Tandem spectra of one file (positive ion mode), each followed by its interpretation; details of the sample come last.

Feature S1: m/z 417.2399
263.2368;47 C18H31O+
245.2263;20 C18H29+
175.1482;6 C13H19+
163.1482;6 C12H19+
161.1325;6 C12H17+
155.0104;100 C3H8O5P+
151.1482;8 C11H19+
149.1326;8 C11H17+
147.1167;7 C11H15+
137.1325;8 C10H17+
135.1168;8 C10H15+
133.1012;7 C10H13+
123.1168;13 C9H15+
121.1012;10 C9H13+
109.1012;24 C8H13+
107.0855;7 C8H11+
98.9842;31 H4O4P+
95.0855;35 C7H11+
93.0699;7 C7H9+
83.0857;6 C6H11+
81.0700;30 C6H9+
67.0546;17 C5H7+
ID: Ion formula probably C21H38O6P+. Confidence 0.64. Observed at 406 s.
Structure candidates for C21H37O6P [M+H]+, most likely first: CPA(18:2(9Z,12Z)/0:0), CCCCCC=CCC=CCCCCCCCC(=O)OCC1COP(=O)(O)O1 43% | other 57%

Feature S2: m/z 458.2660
287.2366;75 C20H31O+
269.2261;63 C20H29+
203.1796;42 C15H23+
189.1638;38 C14H21+
185.1325;36 C14H17+
175.1480;30 C13H19+
171.1168;44 C13H15+
161.1325;26 C12H17+
155.0104;100
147.1168;34 C11H15+
133.1012;63 C10H13+
131.0856;43 C10H11+
121.1012;41 C9H13+
119.0855;61 C9H11+
107.0856;30 C8H11+
105.0699;57 C8H9+
98.9841;57
95.0855;46 C7H11+
93.0699;36 C7H9+
91.0543;41 C7H7+
81.0700;48 C6H9+
67.0546;39 C5H7+
ID: Ion formula probably C25H36N3O5+. This spectrum alone may not be enough to confirm it. Confidence 0.57. Observed at 403 s.

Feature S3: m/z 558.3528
558.3569;8 C27H54NNaO7P+ precursor
500.2865;4
499.2800;35 C24H45NaO7P+ (loss of C3H9N)
353.3060;6 C22H41O3+
146.9818;16 C2H5NaO4P+
104.1070;100 C5H14NO+
100.1121;25 C6H14N+
86.0965;15 C5H12N+
ID: Tentatively the lipid LPC 19:1 (C27H54NO7P, [M+Na]+). Confidence 0.94. Observed at 404 s.

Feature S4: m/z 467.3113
449.3010;47 C25H41N2O5+ (loss of H2O)
406.2967;26 C24H40NO4+ (loss of CH3NO2)
189.0869;24 C7H13N2O4+
187.0714;50 C7H11N2O4+
169.0610;100 C7H9N2O3+
153.0659;93 C7H9N2O2+
151.0504;58 C7H7N2O2+
144.0656;28 C6H10NO3+
139.0500;19 C6H7N2O2+
136.0394;25 C7H6NO2+
135.0554;19 C7H7N2O+
127.0503;59 C5H7N2O2+
126.0550;42 C6H8NO2+
111.0552;19 C5H7N2O+
109.1013;29 C8H13+
108.0445;42 C6H6NO+
98.0601;35 C5H8NO+
97.0397;52 C4H5N2O+
96.0444;35 C5H6NO+
95.0856;48 C7H11+
81.0702;39 C6H9+
67.0545;32 C5H7+
ID: Ion formula probably C25H43N2O6+. Confidence 0.82. Observed at 409 s.

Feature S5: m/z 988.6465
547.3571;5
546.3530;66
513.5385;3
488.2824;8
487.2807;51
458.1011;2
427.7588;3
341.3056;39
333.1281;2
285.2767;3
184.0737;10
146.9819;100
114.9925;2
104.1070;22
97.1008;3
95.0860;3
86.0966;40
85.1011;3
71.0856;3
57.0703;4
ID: Fragments with one fitting formula: 104.1070 C5H14NO+, 86.0966 C5H12N+. Possible markers: 104.1070 (choline). Observed at 409 s.

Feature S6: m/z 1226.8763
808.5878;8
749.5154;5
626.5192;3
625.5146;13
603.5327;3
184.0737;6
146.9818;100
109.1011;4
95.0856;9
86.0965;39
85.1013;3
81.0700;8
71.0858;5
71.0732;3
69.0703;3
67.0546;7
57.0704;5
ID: Fragments with one fitting formula: 95.0856 C7H11+, 86.0965 C5H12N+, 81.0700 C6H9+, 67.0546 C5H7+, 57.0704 C4H9+. Observed at 410 s.

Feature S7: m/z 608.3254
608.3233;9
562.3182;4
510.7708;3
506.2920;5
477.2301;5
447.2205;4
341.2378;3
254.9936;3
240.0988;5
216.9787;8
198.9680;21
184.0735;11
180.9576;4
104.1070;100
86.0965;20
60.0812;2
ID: Fragments with one fitting formula: 104.1070 C5H14NO+, 86.0965 C5H12N+. Possible markers: 104.1070 (choline). Observed at 407 s.

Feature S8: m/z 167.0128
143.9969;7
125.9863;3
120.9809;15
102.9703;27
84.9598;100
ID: Likely inorganic or metal-containing ion. Confidence 0.80. Observed at 410 s.

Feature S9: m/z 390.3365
390.3366;100 C25H44NO2+ precursor
331.2629;20 C22H35O2+ (loss of C3H9N)
203.1794;10 C15H23+
171.1169;8 C13H15+
157.1012;10 C12H13+
145.1011;8 C11H13+
133.1011;16 C10H13+
131.0855;17 C10H11+
121.1012;10 C9H13+
119.0855;31 C9H11+
117.0698;12 C9H9+
107.0855;13 C8H11+
105.0698;19 C8H9+
99.0440;45 C5H7O2+
97.0648;8 C6H9O+
95.0855;19 C7H11+
93.0699;20 C7H9+
91.0542;31 C7H7+
81.0700;24 C6H9+
79.0544;22 C6H7+
69.0702;11 C5H9+
67.0545;24 C5H7+
ID: Probably FA 20:4 ester of choline, C25H44NO2, as [M]+. Confidence 0.72. Observed at 402 s.

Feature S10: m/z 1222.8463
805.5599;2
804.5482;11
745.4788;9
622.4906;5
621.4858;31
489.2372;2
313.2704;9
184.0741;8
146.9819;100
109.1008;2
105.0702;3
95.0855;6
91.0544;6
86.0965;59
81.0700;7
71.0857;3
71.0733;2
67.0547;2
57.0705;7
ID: Fragments with one fitting formula: 95.0855 C7H11+, 91.0544 C7H7+, 86.0965 C5H12N+, 81.0700 C6H9+, 57.0705 C4H9+. Observed at 410 s.

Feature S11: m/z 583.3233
421.2707;3
342.3083;9
341.3052;59 C21H41O3+
317.0627;5 C9H18O10P+
267.2679;4
155.0104;100 C3H8O5P+
140.0681;4
123.1166;4 C9H15+
111.1169;3
109.1012;9 C8H13+
109.0284;5 C6H5O2+
98.9842;26 H4O4P+
97.1012;9 C7H13+
95.0855;15 C7H11+
85.1013;9 C6H13+
83.0857;7 C6H11+
81.0700;10 C6H9+
81.0337;3
71.0858;15 C5H11+
69.0700;3
67.0546;5 C5H7+
57.0704;15 C4H9+
ID: Probably LPI 18:0, C27H53O12P, as [M+H-H2O]+. Confidence 0.80. Observed at 403 s.

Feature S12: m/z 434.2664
263.2367;44 C18H31O+
245.2262;21 C18H29+
175.1481;6 C13H19+
163.1481;7 C12H19+
161.1324;7 C12H17+
155.0104;100 C3H8O5P+
151.1482;7 C11H19+
149.1325;6 C11H17+
147.1168;7 C11H15+
137.1324;6 C10H17+
135.1167;7 C10H15+
133.1012;8 C10H13+
123.1168;11 C9H15+
121.1011;10 C9H13+
109.1012;19 C8H13+
107.0855;7 C8H11+
98.9841;26 H4O4P+
95.0855;32 C7H11+
93.0699;8 C7H9+
83.0856;7 C6H11+
81.0700;29 C6H9+
67.0546;17 C5H7+
ID: Ion formula probably C21H41NO6P+. Confidence 0.53. Observed at 405 s.
Structure candidates for C21H37O6P [M+NH4]+, most likely first: CPA(18:2(9Z,12Z)/0:0), CCCCCC=CCC=CCCCCCCCC(=O)OCC1COP(=O)(O)O1 44% | other 56%

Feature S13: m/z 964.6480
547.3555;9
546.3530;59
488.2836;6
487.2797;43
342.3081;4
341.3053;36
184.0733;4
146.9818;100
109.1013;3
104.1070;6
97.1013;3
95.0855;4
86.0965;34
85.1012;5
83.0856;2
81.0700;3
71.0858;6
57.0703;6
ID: Fragments with one fitting formula: 104.1070 C5H14NO+, 86.0965 C5H12N+, 71.0858 C5H11+, 57.0703 C4H9+. Observed at 408 s.

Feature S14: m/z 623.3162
623.3173;62 C27H53NaO12P+ precursor
461.2646;12 C21H43NaO7P+
444.2575;8
443.2536;78 C21H41NaO6P+
357.0580;6 C11H18O11P+
342.3092;8
341.3051;82 C21H41O3+
283.0185;100 C6H13NaO9P+
265.0082;44 C6H11NaO8P+
203.0524;28 C6H12NaO6+
195.0034;9 C3H9NaO6P+
184.0740;7
176.9923;25 C3H7NaO5P+
120.9664;9
109.1013;7 C8H13+
97.1014;5 C7H13+
95.0855;9 C7H11+
85.1013;10 C6H13+
83.0858;7 C6H11+
81.0701;7 C6H9+
71.0858;20 C5H11+
57.0703;22 C4H9+
ID: Probably LPI 18:0, C27H53O12P, as [M+Na]+. Confidence 0.77. Observed at 404 s.

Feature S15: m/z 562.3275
562.3270;34 C26H54KNO7P+ precursor
504.2655;3
503.2531;62 C23H45KO7P+ (loss of C3H9N)
485.3043;5
341.3054;15 C21H41O3+
162.9559;100 C2H5KO4P+
107.0775;3
104.1070;23 C5H14NO+
86.0965;77 C5H12N+
71.0733;3
ID: Probably LPC 18:0, C26H54NO7P, as [M+K]+. Confidence 0.78. Observed at 407 s.

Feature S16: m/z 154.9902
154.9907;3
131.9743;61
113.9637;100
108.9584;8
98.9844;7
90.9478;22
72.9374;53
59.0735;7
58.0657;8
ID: Likely inorganic or metal-containing ion. Confidence 0.80. Observed at 409 s.

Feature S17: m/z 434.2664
367.1948;26
265.2434;11
264.2401;42
263.2366;16 C18H31O+
246.2295;17
245.2267;7 C18H29+
157.0147;9
156.0138;19
155.0104;100 C3H8O5P+
123.1169;7 C9H15+
121.1012;6 C9H13+
110.1045;9
109.1012;15 C8H13+
98.9842;36 H4O4P+
96.0888;14
95.0855;29 C7H11+
86.0965;10
83.0858;7 C6H11+
82.0733;10
81.0701;31 C6H9+
69.0703;6 C5H9+
67.0546;17 C5H7+
ID: Ion formula probably C21H41NO6P+. Confidence 0.53. Observed at 406 s.
Structure candidates for C21H37O6P [M+NH4]+, most likely first: CPA(18:2(9Z,12Z)/0:0), CCCCCC=CCC=CCCCCCCCC(=O)OCC1COP(=O)(O)O1 44% | other 56%

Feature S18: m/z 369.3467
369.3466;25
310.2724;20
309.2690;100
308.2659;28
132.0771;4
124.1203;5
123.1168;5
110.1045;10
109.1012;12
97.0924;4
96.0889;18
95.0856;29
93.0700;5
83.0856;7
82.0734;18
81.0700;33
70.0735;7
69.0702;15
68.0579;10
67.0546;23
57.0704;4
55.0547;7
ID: Ion formula probably C22H45N2O2+. This ion alone may not settle the call. Observed at 405 s.

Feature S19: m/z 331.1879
331.1873;100 C18H28NaO4+ precursor
309.1022;3
279.0782;4
276.1273;3
275.1251;78 C14H20NaO4+ (loss of C4H8)
256.0014;3
240.0996;9
224.0119;2
191.1026;3
149.0598;32 C9H9O2+
95.0855;2
81.0703;2
71.0857;3 C5H11+
67.0546;4 C5H7+
57.0703;3 C4H9+
ID: Composition C18H28NaO4+; not identified further. A better scan would help confirm this. Confidence 0.92. Observed at 405 s.

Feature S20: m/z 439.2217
439.2222;100 C21H37NaO6P+ precursor
176.9924;28 C3H7NaO5P+
85.0284;1
ID: Ion formula probably C21H37NaO6P+. A better scan would help confirm this. Confidence 0.70. Observed at 405 s.
Structure candidates for C21H37O6P [M+Na]+, most likely first: CPA(18:2(9Z,12Z)/0:0), CCCCCC=CCC=CCCCCCCCC(=O)OCC1COP(=O)(O)O1 13% | other 87%

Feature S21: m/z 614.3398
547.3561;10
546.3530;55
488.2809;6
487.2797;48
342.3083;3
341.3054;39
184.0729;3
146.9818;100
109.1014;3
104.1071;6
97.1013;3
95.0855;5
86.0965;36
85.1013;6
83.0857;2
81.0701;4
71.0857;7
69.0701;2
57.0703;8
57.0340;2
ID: Fragments with one fitting formula: 104.1071 C5H14NO+, 86.0965 C5H12N+, 85.1013 C6H13+, 71.0857 C5H11+, 57.0703 C4H9+. Observed at 407 s.

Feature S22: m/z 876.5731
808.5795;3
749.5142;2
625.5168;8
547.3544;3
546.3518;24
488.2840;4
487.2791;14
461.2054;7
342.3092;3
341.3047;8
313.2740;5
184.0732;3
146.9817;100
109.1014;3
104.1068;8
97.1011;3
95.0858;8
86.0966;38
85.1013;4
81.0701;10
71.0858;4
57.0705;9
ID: Fragments with one fitting formula: 104.1068 C5H14NO+, 95.0858 C7H11+, 86.0966 C5H12N+, 81.0701 C6H9+, 57.0705 C4H9+. Observed at 406 s.
